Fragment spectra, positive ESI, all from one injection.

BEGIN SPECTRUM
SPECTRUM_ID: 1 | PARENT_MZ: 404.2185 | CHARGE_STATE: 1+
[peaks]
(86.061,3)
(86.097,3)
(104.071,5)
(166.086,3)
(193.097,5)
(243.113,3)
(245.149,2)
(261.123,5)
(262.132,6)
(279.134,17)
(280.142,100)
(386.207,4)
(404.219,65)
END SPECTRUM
Candidate ion formulas, none certain: C21H30N3O5+, score 0.72. The first would be C21H29N3O5 as [M+H]+. If C21H30N3O5+: fragments: 386.207 C21H28N3O4+, 279.134 C14H19N2O4+, 261.123 C14H17N2O3+, 193.097 C10H13N2O2+, 104.071 C4H10NO2+. RT = 4.4 min

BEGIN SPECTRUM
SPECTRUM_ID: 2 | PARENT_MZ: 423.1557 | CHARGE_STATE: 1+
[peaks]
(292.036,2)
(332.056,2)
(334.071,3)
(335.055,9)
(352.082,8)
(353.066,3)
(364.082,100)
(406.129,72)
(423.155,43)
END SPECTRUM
Candidate ion formulas, none certain: C23H23N2O6+, score 0.76; C15H27N4O8S+, score 0.15. If C23H23N2O6+: assigned ions: 406.129 C23H20NO6+, 364.082 C20H14NO6+, 352.082 C19H14NO6+, 335.055 C19H11O6+. Losses from the precursor: NH3 to 406.129, C3H9N to 364.082. RT = 4.4 min

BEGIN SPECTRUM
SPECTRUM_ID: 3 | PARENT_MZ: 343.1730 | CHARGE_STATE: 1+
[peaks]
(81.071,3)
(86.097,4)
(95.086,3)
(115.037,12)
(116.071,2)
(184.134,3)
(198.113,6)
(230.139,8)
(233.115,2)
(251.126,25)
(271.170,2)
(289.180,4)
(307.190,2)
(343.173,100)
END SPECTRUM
By mass alone: 116.071 C5H10NO2+, 95.086 C7H11+, 86.097 C5H12N+, 81.071 C6H9+. RT = 4.4 min

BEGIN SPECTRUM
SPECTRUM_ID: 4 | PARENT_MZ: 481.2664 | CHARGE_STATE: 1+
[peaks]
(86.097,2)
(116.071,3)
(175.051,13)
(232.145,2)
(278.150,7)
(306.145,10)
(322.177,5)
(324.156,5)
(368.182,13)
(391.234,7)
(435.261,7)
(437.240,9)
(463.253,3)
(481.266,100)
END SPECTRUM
Candidate ion formulas, none certain: C23H37N4O7+, score 0.50. The first would be C23H36N4O7 as [M+H]+. If C23H37N4O7+: assigned ions: 437.240 C21H33N4O6+, 435.261 C22H35N4O5+, 391.234 C20H31N4O4+, 368.182 C17H26N3O6+, 324.156 C15H22N3O5+, 322.177 C16H24N3O4+, 306.145 C15H20N3O4+, 278.150 C14H20N3O3+, 232.145 C13H18N3O+, 175.051 C9H7N2O2+, 116.071 C5H10NO2+, 86.097 C5H12N+. Losses from the precursor: CH2O2 to 435.261. RT = 4.4 min

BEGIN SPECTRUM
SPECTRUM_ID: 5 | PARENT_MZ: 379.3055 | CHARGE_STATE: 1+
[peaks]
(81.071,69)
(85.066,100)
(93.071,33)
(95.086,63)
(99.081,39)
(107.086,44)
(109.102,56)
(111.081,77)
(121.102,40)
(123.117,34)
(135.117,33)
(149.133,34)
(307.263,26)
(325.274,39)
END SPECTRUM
Losses from the precursor: 3 H2O to 325.274. By mass alone: 149.133 C11H17+, 135.117 C10H15+, 123.117 C9H15+, 121.102 C9H13+, 111.081 C7H11O+, 109.102 C8H13+, 107.086 C8H11+, 99.081 C6H11O+, 95.086 C7H11+, 93.071 C7H9+, 85.066 C5H9O+, 81.071 C6H9+. RT = 4.4 min

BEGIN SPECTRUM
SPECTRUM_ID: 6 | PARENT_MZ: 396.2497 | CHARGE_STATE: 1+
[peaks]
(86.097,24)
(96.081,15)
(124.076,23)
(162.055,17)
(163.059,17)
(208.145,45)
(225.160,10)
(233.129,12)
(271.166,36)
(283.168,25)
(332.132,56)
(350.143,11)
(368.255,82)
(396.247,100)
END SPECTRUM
Losses from the precursor: CO to 368.255. By mass alone: 124.076 C7H10NO+, 96.081 C6H10N+, 86.097 C5H12N+. RT = 4.4 min

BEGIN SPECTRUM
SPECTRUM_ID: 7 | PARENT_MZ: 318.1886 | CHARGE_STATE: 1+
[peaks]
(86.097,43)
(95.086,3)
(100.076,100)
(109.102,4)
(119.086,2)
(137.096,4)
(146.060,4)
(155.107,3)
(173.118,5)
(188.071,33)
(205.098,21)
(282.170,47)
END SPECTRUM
By mass alone: 100.076 C5H10NO+, 86.097 C5H12N+. RT = 4.4 min

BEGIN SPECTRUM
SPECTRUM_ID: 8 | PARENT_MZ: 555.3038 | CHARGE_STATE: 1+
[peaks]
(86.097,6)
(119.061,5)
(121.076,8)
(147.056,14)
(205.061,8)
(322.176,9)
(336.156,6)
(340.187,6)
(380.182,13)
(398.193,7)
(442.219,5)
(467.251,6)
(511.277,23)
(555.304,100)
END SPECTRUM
Candidate ion formulas, none certain: C26H43N4O9+, score 0.39. By mass alone: 121.076 C7H9N2+, 119.061 C7H7N2+, 86.097 C5H12N+. RT = 4.5 min

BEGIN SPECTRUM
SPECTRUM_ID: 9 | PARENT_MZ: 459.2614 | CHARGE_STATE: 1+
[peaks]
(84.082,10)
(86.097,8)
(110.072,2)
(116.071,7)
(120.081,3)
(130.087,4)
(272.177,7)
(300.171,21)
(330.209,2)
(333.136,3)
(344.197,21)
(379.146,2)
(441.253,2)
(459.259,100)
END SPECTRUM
Candidate ion formulas, none certain: C24H35N4O5+, score 0.35. By mass alone: 130.087 C6H12NO2+, 120.081 C8H10N+, 116.071 C5H10NO2+, 86.097 C5H12N+, 84.082 C5H10N+. RT = 4.5 min

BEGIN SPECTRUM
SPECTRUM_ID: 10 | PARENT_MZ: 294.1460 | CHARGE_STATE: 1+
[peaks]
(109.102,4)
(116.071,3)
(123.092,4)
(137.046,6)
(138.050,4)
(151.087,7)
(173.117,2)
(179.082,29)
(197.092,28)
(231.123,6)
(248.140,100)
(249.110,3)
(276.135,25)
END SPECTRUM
Candidate ion formulas, none certain: C14H20N3O4+, score 0.87. The first would be C14H19N3O4 as [M+H]+. If C14H20N3O4+: peaks explained: 276.135 C14H18N3O3+, 248.140 C13H18N3O2+, 197.092 C9H13N2O3+, 179.082 C9H11N2O2+, 151.087 C8H11N2O+, 123.092 C7H11N2+. Losses from the precursor: H2O to 276.135, CH2O2 to 248.140. RT = 4.5 min

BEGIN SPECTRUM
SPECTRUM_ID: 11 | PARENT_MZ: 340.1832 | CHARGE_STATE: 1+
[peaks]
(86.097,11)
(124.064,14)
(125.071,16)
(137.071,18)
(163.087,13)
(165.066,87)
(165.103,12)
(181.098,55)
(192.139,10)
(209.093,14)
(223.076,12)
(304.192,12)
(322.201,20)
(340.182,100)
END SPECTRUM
By mass alone: 137.071 C7H9N2O+, 125.071 C6H9N2O+, 86.097 C5H12N+. RT = 4.5 min

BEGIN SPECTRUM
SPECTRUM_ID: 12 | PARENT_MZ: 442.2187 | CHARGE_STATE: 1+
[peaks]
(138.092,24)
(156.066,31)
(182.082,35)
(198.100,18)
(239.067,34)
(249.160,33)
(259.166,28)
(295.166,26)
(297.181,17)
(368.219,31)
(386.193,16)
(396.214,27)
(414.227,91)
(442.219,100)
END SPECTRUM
Losses from the precursor: CH2O2 to 396.214, C2H2O3 to 368.219. RT = 4.5 min

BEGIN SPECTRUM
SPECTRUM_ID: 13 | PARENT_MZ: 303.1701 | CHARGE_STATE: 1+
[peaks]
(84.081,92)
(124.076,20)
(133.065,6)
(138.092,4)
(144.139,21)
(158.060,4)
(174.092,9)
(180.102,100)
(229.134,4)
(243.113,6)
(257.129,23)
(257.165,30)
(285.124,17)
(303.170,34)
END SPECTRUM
Likely formula C17H22N2O3 ([M+H]+, ion C17H23N2O3+). This scan alone may not settle the call. RT = 4.5 min.
Fragment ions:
84.081 C5H10N+
124.076 C7H10NO+ loss of C10H13NO2
133.065 C9H9O+ loss of C8H14N2O2
144.139 C8H18NO+ loss of C9H5NO2
158.060 C10H8NO+ loss of C7H15NO2
174.092 C11H12NO+ loss of C6H11NO2
180.102 C10H14NO2+ loss of C7H9NO
243.113 C14H15N2O2+ loss of C3H8O
257.129 C15H17N2O2+ loss of C2H6O
257.165 C16H21N2O+ loss of CH2O2
303.170 C17H23N2O3+ precursor

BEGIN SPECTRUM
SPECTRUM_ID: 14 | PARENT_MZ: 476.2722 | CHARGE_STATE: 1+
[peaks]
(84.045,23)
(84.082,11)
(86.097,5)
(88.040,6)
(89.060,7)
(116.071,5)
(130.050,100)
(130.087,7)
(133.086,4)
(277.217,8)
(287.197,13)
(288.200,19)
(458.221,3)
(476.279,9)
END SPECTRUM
Best ion formula, uncertain: C20H38N5O8+. The call may need more than this one scan. RT = 4.5 min.
Fragment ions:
84.045 C4H6NO+
84.082 C5H10N+
86.097 C5H12N+
88.040 C3H6NO2+
89.060 C4H9O2+
116.071 C5H10NO2+
130.050 C5H8NO3+
130.087 C6H12NO2+
287.197 C14H27N2O4+ loss of C6H11N3O4

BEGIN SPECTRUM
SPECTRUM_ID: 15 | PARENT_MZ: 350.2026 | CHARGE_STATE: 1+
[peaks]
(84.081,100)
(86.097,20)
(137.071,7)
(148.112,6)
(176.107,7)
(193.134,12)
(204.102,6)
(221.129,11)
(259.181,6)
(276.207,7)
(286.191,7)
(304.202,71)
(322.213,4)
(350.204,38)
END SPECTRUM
By mass alone: 148.112 C10H14N+, 86.097 C5H12N+, 84.081 C5H10N+. RT = 4.5 min

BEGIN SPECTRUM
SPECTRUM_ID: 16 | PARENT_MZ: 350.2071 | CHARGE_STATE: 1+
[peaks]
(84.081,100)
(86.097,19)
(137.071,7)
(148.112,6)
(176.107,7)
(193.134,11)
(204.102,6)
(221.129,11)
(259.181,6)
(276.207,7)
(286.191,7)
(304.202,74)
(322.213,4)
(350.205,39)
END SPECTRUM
Best ion formula, uncertain: C18H28N3O4+. RT = 4.5 min.
Fragment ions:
84.081 C5H10N+
86.097 C5H12N+
137.071 C7H9N2O+
148.112 C10H14N+
176.107 C11H14NO+ loss of C7H14N2O3
193.134 C11H17N2O+ loss of C7H11NO3
204.102 C12H14NO2+ loss of C6H14N2O2
221.129 C12H17N2O2+ loss of C6H11NO2
259.181 C16H23N2O+ loss of C2H5NO3
276.207 C16H26N3O+ loss of C2H2O3
286.191 C17H24N3O+ loss of CH2O2 + H2O
304.202 C17H26N3O2+ loss of CH2O2
350.205 C18H28N3O4+ precursor

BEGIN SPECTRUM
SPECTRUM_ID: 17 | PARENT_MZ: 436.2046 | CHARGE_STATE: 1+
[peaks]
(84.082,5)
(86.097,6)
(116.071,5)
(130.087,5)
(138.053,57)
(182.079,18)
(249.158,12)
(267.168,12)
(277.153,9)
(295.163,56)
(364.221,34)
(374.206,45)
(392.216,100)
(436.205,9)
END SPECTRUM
Losses from the precursor: CO2 to 392.216. By mass alone: 130.087 C6H12NO2+, 116.071 C5H10NO2+, 86.097 C5H12N+, 84.082 C5H10N+. RT = 4.6 min

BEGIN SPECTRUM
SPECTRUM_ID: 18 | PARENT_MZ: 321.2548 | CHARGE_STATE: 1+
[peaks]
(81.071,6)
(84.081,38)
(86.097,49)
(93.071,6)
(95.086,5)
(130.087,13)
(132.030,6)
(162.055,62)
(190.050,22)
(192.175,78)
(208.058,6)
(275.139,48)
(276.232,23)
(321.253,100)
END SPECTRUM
By mass alone: 130.087 C6H12NO2+, 95.086 C7H11+, 93.071 C7H9+, 86.097 C5H12N+, 84.081 C5H10N+, 81.071 C6H9+. RT = 4.6 min

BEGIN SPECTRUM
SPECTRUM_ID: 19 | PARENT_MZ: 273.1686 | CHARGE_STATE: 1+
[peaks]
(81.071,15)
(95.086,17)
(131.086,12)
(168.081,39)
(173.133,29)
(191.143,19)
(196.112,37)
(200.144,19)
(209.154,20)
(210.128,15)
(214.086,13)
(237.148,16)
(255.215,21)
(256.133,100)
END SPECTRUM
Ion formula C14H25O5+; adduct and structure open. Another ion of the same compound would help confirm this. Much of the strong signal is not assigned to this ion. RT = 4.6 min

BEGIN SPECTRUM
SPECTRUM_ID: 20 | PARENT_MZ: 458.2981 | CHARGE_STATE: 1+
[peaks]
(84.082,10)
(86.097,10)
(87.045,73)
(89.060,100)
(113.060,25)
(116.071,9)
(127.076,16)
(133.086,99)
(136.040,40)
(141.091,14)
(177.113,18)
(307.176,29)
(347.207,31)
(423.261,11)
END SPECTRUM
Candidate ion formulas, none certain: C20H44NO10+, score 0.25. Losses from the precursor: H2O + NH3 to 423.261. By mass alone: 133.086 C6H13O3+, 127.076 C7H11O2+, 116.071 C5H10NO2+, 113.060 C6H9O2+, 89.060 C4H9O2+, 87.045 C4H7O2+, 86.097 C5H12N+, 84.082 C5H10N+. RT = 4.6 min

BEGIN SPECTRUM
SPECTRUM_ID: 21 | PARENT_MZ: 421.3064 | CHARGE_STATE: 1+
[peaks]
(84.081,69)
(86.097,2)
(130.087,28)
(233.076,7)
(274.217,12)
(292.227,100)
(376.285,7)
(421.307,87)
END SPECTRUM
Best ion formula, uncertain: C24H41N2O4+. RT = 4.6 min.
Fragment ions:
84.081 C5H10N+
130.087 C6H12NO2+
274.217 C18H28NO+ loss of C6H13NO3
292.227 C18H30NO2+ loss of C6H11NO2
376.285 C23H38NO3+ loss of CH3NO
421.307 C24H41N2O4+ precursor

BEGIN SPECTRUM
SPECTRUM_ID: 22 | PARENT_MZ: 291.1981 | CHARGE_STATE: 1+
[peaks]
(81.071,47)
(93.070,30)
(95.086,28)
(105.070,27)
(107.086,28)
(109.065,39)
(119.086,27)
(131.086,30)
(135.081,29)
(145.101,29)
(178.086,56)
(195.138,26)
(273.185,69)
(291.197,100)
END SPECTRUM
By mass alone: 81.071 C6H9+. RT = 4.6 min

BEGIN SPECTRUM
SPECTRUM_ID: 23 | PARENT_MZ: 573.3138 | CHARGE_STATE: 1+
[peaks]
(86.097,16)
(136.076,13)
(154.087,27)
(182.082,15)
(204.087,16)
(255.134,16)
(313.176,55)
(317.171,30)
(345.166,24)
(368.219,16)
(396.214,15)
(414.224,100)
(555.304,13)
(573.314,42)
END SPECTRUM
Candidate ion formulas, none certain: C26H45N4O10+, score 0.46. Losses from the precursor: H2O to 555.304. By mass alone: 136.076 C8H10NO+, 86.097 C5H12N+. RT = 4.6 min

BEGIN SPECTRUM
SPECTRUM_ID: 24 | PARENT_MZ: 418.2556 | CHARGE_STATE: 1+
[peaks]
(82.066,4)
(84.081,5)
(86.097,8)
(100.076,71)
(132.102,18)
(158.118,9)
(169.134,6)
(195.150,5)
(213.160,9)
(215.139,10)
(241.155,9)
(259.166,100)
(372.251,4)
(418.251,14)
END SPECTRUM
Best ion formula, uncertain: C19H36N3O7+. RT = 4.7 min.
Fragment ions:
82.066 C5H8N+
84.081 C5H10N+
86.097 C5H12N+
100.076 C5H10NO+
132.102 C6H14NO2+
158.118 C8H16NO2+
169.134 C9H17N2O+
195.150 C11H19N2O+
213.160 C11H21N2O2+
215.139 C10H19N2O3+
241.155 C12H21N2O3+ loss of C7H15NO4
259.166 C12H23N2O4+ loss of C7H13NO3
372.251 C18H34N3O5+ loss of CH2O2
418.251 C19H36N3O7+ precursor

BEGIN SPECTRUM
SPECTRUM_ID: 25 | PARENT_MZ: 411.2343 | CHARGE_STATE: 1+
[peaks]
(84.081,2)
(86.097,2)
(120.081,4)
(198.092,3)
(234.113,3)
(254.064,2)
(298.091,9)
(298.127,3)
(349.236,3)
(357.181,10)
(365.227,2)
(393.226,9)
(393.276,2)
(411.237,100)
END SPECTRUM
By mass alone: 120.081 C8H10N+, 86.097 C5H12N+, 84.081 C5H10N+. RT = 4.7 min

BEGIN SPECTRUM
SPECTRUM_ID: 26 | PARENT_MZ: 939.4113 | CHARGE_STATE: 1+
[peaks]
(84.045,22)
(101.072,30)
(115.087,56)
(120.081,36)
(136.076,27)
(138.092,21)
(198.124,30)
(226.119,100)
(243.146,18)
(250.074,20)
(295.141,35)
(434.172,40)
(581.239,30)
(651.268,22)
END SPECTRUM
By mass alone: 138.092 C8H12NO+, 136.076 C8H10NO+, 120.081 C8H10N+, 115.087 C5H11N2O+, 101.072 C4H9N2O+, 84.045 C4H6NO+. RT = 4.7 min

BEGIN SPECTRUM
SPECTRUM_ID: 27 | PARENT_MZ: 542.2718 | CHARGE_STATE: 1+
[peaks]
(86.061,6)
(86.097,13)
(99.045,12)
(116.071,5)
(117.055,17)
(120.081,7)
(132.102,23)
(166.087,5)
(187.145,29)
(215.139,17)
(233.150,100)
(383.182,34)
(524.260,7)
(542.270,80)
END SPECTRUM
Likely formula C25H39N3O10 ([M+H]+, ion C25H40N3O10+). RT = 4.7 min.
Fragment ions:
86.061 C4H8NO+
86.097 C5H12N+
99.045 C5H7O2+
116.071 C5H10NO2+
117.055 C5H9O3+
120.081 C8H10N+
132.102 C6H14NO2+
166.087 C9H12NO2+
187.145 C9H19N2O2+
215.139 C10H19N2O3+
233.150 C10H21N2O4+
383.182 C18H27N2O7+ loss of C7H13NO3
524.260 C25H38N3O9+ loss of H2O
542.270 C25H40N3O10+ precursor

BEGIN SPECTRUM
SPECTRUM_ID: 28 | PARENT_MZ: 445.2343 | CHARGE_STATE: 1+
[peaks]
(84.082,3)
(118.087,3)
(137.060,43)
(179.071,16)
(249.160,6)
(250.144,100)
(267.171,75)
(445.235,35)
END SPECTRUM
Tentatively JBIR-94, COc1cc(CCC(=O)NCCCCNC(=O)CCc2ccc(O)c(OC)c2)ccc1O (C24H32N2O6, [M+H]+). Class: Phenols. RT = 4.7 min.
Possible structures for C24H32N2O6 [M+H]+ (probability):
JBIR-94, COc1cc(CCC(=O)NCCCCNC(=O)CCc2ccc(O)c(OC)c2)ccc1O, p=67%
not listed, p=33%
Fragment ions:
137.060 C8H9O2+
179.071 C10H11O3+
249.160 C14H21N2O2+ loss of C10H12O4
250.144 C14H20NO3+ loss of C10H13NO3
267.171 C14H23N2O3+ loss of C10H10O3
445.235 C24H33N2O6+ precursor

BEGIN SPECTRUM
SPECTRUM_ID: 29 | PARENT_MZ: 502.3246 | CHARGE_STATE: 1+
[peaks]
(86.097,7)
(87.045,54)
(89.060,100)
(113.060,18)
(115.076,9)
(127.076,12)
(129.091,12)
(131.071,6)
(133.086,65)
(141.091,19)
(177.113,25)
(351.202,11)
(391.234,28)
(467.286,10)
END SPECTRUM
By mass alone: 133.086 C6H13O3+, 131.071 C6H11O3+, 129.091 C7H13O2+, 127.076 C7H11O2+, 115.076 C6H11O2+, 113.060 C6H9O2+, 89.060 C4H9O2+, 87.045 C4H7O2+, 86.097 C5H12N+. RT = 4.7 min

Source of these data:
Organism: Mus musculus
Instrument: Q Exactive
Preparation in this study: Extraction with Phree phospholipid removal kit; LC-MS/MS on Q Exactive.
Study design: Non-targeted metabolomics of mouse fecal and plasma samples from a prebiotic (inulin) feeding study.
Extract: Phree phospholipid removal kit
Material: feces
Treatment: inulin prebiotic
Study: Plasma and Fecal Samples
Accession: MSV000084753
